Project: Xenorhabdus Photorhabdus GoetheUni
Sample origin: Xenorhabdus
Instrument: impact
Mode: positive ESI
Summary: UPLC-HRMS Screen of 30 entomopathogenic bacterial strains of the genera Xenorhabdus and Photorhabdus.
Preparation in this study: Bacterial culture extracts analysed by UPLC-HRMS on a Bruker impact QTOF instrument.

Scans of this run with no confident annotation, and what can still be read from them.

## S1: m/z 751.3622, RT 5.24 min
751.366; 100 C38H51N6O10+ precursor
489.233; 79
263.139; 61
343.197; 57
326.170; 43
261.123; 37
197.128; 35
166.086; 26 C9H12NO2+
233.129; 26 C18H17+
490.237; 24
169.133; 22 C9H17N2O+
360.191; 19
136.074; 17 C8H10NO+
264.141; 17
392.180; 16
226.119; 14
244.130; 14
461.237; 13
312.192; 12
181.097; 11
230.114; 11
341.182; 10
211.145; 10 C16H19+
491.240; 10
539.322; 10
217.082; 10
374.173; 10
607.827; 9
[M+H]+ of C38H50N6O10; a weak lead is CC(C)C(NC(=O)C1CCCN1C(=O)C(N)Cc1ccc(O)cc1)C(=O)NC(CCC(=O)O)C(=O)N1CCCC1C(=O)NC(Cc1ccccc1)C(=O)O or something close to it. Estimated probability 0.52.
Ranked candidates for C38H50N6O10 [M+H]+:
0.52 CC(C)C(NC(=O)C1CCCN1C(=O)C(N)Cc1ccc(O)cc1)C(=O)NC(CCC(=O)O)C(=O)N1CCCC1C(=O)NC(Cc1ccccc1)C(=O)O
0.11 CC(C)C(NC(=O)C(N)Cc1ccc(O)cc1)C(=O)N1CCCC1C(=O)NC(CCC(=O)O)C(=O)N1CCCC1C(=O)NC(Cc1ccccc1)C(=O)O
0.37 other

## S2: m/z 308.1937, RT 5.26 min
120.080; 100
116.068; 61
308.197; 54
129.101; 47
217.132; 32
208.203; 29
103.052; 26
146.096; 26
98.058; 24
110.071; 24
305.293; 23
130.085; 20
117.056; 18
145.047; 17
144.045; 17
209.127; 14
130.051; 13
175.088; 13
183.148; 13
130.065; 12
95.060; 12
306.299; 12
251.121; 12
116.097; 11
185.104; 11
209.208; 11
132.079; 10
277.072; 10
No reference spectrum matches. Formula candidates: C16H26N3O3+ (score 0.09, explains 84%). Fragments with one fitting formula: 116.068 C5H10NO2+.

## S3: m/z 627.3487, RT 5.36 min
383.229; 100
229.154; 55
627.349; 40 C32H47N6O7+ precursor
286.176; 26
384.231; 18
217.133; 18 C13H17N2O+
245.128; 17
155.080; 16 C7H11N2O2+
360.191; 8
530.296; 7 C27H40N5O6+ (loss of C5H7NO)
230.158; 6
399.202; 6 C21H27N4O4+
246.131; 4
361.194; 4
127.085; 4 C6H11N2O+
263.139; 4
337.223; 4
218.137; 4
252.134; 4
Likely Isoleucine, L-prolyl-phenylalanyl-prolylglycyl-prolyl-, CCC(C)C(NC(=O)C1CCCN1C(=O)CNC(=O)C1CCCN1C(=O)C(Cc1ccccc1)NC(=O)C1CCCN1)C(=O)O or a close isomer (C32H46N6O7, [M+H]+). Estimated probability 0.70.
Ranked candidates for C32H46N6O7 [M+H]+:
0.70 Isoleucine, L-prolyl-phenylalanyl-prolylglycyl-prolyl-, CCC(C)C(NC(=O)C1CCCN1C(=O)CNC(=O)C1CCCN1C(=O)C(Cc1ccccc1)NC(=O)C1CCCN1)C(=O)O
0.03 CC(C)CC(NC(=O)C1CCCN1C(=O)CNC(=O)C1CCCN1C(=O)C(Cc1ccccc1)NC(=O)C1CCCN1)C(=O)O (in silico)
0.27 other

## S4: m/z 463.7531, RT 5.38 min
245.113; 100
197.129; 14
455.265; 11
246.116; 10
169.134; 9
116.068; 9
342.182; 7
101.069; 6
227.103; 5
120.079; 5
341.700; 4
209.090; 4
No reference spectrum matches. No confident formula. Fragments with one fitting formula: 169.134 C9H17N2O+, 116.068 C5H10NO2+, 101.069 C4H9N2O+.

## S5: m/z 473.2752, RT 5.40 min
229.155; 100
455.333; 23
217.132; 17 C13H17N2O+
183.148; 17 C10H19N2O+
120.079; 15 C8H10N+
155.080; 15 C7H11N2O2+
116.069; 14 C5H10NO2+
127.085; 13 C6H11N2O+
245.128; 12
230.156; 12
342.203; 11
211.143; 11 C11H19N2O2+
437.323; 10
215.138; 9 C10H19N2O3+
99.090; 8 C5H11N2+
410.251; 7
104.051; 7
129.101; 7 C6H13N2O+
473.279; 6
169.133; 6 C9H17N2O+
242.151; 6 C16H20NO+
142.097; 5 C6H12N3O+
390.729; 5
342.705; 5
404.727; 5
156.138; 5 C9H18NO+
247.144; 5
226.154; 5
Likely formula C25H36N4O5 ([M+H]+, ion C25H37N4O5+). Likely class: Polypeptides. This scan alone may not settle the call. Estimated probability 0.89.
Ranked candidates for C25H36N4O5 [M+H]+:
0.15 CCC(C)C(NC(=O)C1CCCN1C(=O)C(Cc1ccccc1)NC(=O)C1CCCN1)C(=O)O (in silico)
0.03 CC(C)CC(NC(=O)C1CCCN1C(=O)C(Cc1ccccc1)NC(=O)C1CCCN1)C(=O)O (in silico)
0.82 other

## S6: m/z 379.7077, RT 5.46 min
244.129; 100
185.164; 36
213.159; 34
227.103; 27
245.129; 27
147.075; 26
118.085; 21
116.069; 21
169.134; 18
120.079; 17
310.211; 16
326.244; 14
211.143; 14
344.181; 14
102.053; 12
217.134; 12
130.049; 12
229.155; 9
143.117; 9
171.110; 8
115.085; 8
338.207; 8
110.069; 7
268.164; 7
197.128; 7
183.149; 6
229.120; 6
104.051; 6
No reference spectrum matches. No confident formula. Fragments with one fitting formula: 118.085 C5H12NO2+, 116.069 C5H10NO2+, 115.085 C5H11N2O+, 102.053 C4H8NO2+.

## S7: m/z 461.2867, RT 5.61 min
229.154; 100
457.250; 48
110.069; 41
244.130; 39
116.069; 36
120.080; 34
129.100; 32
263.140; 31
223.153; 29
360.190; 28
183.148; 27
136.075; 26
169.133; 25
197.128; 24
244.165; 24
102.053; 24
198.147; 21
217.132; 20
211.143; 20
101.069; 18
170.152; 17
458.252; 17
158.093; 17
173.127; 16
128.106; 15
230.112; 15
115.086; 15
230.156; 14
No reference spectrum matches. No confident formula. Fragments with one fitting formula: 116.069 C5H10NO2+, 115.086 C5H11N2O+, 102.053 C4H8NO2+, 101.069 C4H9N2O+.

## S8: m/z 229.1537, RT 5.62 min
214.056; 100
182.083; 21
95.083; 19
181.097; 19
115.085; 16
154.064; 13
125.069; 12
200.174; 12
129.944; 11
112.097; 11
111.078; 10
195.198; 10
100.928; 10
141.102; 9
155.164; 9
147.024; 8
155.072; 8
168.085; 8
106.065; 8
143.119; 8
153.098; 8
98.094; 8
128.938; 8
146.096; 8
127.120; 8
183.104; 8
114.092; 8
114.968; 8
Ion formula C11H21N2O3+; adduct and structure open. This scan alone may not settle the call. Some main peaks are unassigned, so the spectrum may be mixed.

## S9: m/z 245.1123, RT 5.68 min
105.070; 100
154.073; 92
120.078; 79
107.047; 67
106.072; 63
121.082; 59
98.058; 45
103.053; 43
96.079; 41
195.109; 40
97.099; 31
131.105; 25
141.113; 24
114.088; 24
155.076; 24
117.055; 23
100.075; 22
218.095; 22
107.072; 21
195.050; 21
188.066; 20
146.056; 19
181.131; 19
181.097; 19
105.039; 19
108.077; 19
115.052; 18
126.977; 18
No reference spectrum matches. Formula candidates: C10H17N2O5+ (score 0.37, explains 83%). Precursor loses CH2O2 + H2O to 181.097. Fragments with one fitting formula: 97.099 C7H13+.

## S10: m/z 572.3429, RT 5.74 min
473.275; 100 C25H37N4O5+ (loss of C5H9NO)
197.128; 55 C10H17N2O2+
169.133; 48 C9H17N2O+
572.344; 45 C30H46N5O6+ precursor
376.222; 33
474.278; 26
245.129; 22
217.133; 20 C13H17N2O+
120.079; 20 C8H10N+
279.171; 17
302.149; 15
126.053; 14 C6H8NO2+
116.069; 9 C5H10NO2+
229.154; 8
360.193; 7
294.181; 7
195.112; 7 C10H15N2O2+
98.058; 7 C5H8NO+
377.225; 6
170.137; 6
198.130; 6
263.139; 6
230.114; 6
475.280; 6
441.249; 6
183.149; 5 C10H19N2O+
211.144; 5
342.182; 5 C19H24N3O3+
[M+H]+ of C30H45N5O6; a weak lead is CC(C)CC(NC(=O)C(Cc1ccccc1)NC(=O)C1CCCN1C(=O)C1CCCN1C(=O)C(N)C(C)C)C(=O)O or something close to it. Estimated probability 0.54.
Ranked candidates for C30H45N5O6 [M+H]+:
0.54 CC(C)CC(NC(=O)C(Cc1ccccc1)NC(=O)C1CCCN1C(=O)C1CCCN1C(=O)C(N)C(C)C)C(=O)O
0.05 CCC(C)C(NC(=O)C(Cc1ccccc1)NC(=O)C1CCCN1C(=O)C1CCCN1C(=O)C(N)C(C)C)C(=O)O (in silico)
0.41 other

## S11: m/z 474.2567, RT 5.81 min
456.246; 100 C20H34N5O7+ (loss of H2O)
474.256; 82 C20H36N5O8+ precursor
457.249; 22
116.069; 16 C5H10NO2+
215.138; 6 C10H19N2O3+
309.180; 6 C16H25N2O4+
110.069; 6 C5H8N3+
231.149; 5 C14H19N2O+
360.192; 5 C19H26N3O4+
472.242; 5
Tentative composition C20H36N5O8+. The call may need more than this one scan. Estimated probability 0.68.
Ranked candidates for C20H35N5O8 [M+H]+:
0.07 CC(C)CC(NC(=O)C(CCC(=O)O)NC(=O)C(CC(N)=O)NC(=O)C(N)C(C)C)C(=O)O (in silico)
0.03 CCC(C)C(NC(=O)C(CCC(=O)O)NC(=O)C(CC(N)=O)NC(=O)C(N)C(C)C)C(=O)O (in silico)
0.90 other

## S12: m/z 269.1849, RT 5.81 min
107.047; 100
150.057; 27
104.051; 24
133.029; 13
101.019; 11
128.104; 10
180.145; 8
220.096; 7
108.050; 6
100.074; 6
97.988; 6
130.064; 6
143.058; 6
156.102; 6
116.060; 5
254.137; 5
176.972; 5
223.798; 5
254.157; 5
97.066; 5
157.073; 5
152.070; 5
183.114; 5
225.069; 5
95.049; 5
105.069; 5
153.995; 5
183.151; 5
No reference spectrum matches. Formula candidates: C14H25N2O3+ (score 0.14, explains 50%). Fragments with one fitting formula: 156.102 C8H14NO2+, 97.066 C6H9O+.

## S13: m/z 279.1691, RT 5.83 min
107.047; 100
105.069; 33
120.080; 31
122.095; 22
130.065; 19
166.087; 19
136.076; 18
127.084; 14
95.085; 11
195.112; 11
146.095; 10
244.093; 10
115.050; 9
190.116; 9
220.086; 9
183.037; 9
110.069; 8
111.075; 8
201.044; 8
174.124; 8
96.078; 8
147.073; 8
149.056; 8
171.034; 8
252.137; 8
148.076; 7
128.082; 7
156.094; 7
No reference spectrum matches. Formula candidates: C15H23N2O3+ (score 0.55, explains 74%). The first would be C15H22N2O3 as [M+H]+. If C15H23N2O3+: fragments: 195.112 C10H15N2O2+, 174.124 C12H16N+, 166.087 C9H12NO2+, 148.076 C9H10NO+, 146.095 C10H12N+, 136.076 C8H10NO+, 130.065 C9H8N+, 127.084 C6H11N2O+, 122.095 C8H12N+, 120.080 C8H10N+, 115.050 C4H7N2O2+, 107.047 C7H7O+, 105.069 C8H9+, 95.085 C7H11+.

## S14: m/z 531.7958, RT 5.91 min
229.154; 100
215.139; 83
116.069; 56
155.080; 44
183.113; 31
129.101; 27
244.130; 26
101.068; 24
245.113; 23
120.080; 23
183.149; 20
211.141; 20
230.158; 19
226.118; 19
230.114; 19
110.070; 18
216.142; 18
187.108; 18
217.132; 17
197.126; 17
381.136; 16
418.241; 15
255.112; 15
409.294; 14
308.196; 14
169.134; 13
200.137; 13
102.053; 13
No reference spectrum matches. No confident formula. Fragments with one fitting formula: 120.080 C8H10N+, 116.069 C5H10NO2+, 102.053 C4H8NO2+, 101.068 C4H9N2O+.

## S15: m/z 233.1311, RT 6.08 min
132.046; 100 C5H10NOS+
218.188; 62
149.072; 48 C5H13N2OS+ (loss of C5H8O)
131.063; 41 C5H11N2S+
107.048; 40 C7H7O+
181.095; 39
119.072; 36
120.078; 35 C8H10N+
114.088; 34
123.104; 33
156.102; 33 C8H14NO2+ (loss of C2H7NS)
156.040; 30
117.052; 27
229.174; 26
120.046; 25 C4H10NOS+
97.986; 25
106.066; 24
172.055; 24
146.097; 23 C7H16NS+ (loss of C3H5NO2)
110.091; 23
142.929; 23
118.032; 22 C4H8NOS+
132.066; 22
95.973; 22
192.110; 20
150.088; 20 C9H12NO+ (loss of CH9NOS)
135.065; 19
130.979; 18
Tentative composition C10H21N2O2S+. The call may need more than this one scan. Estimated probability 0.63.

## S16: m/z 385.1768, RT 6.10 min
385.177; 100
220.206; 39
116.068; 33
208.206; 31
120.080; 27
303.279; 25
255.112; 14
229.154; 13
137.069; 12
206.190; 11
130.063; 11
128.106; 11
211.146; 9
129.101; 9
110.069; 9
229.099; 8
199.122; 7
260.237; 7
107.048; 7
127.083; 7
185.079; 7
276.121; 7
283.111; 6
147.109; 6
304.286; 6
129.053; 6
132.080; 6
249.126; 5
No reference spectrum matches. Formula candidates: C21H26ClN4O+ (score 0.14, explains 86%); C18H29N2O5S+ (score 0.12, explains 82%). Fragments with one fitting formula: 132.080 C9H10N+, 120.080 C8H10N+, 116.068 C5H10NO2+.

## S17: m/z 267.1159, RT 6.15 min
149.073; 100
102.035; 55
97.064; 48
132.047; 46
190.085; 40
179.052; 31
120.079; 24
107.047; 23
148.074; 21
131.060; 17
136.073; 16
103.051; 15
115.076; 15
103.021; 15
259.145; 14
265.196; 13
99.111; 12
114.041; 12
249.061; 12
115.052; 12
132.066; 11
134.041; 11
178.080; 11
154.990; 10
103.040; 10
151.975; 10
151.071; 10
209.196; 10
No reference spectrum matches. Formula candidates: C13H19N2O2S+ (score 0.11, explains 77%).

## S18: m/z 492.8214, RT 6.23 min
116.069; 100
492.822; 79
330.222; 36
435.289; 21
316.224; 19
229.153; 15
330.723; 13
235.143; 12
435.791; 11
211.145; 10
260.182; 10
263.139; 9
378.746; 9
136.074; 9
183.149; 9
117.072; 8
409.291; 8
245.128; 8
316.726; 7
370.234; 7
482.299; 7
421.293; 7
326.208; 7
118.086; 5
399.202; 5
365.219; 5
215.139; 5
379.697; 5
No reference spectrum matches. No confident formula. Fragments with one fitting formula: 118.086 C5H12NO2+, 116.069 C5H10NO2+.

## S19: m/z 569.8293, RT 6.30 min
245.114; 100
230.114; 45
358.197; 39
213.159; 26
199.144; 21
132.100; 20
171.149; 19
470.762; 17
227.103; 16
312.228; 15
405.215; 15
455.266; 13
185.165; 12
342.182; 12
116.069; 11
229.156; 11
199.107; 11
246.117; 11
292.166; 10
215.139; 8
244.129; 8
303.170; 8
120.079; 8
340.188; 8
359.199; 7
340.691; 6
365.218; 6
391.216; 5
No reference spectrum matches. No confident formula. Fragments with one fitting formula: 171.149 C9H19N2O+, 116.069 C5H10NO2+.
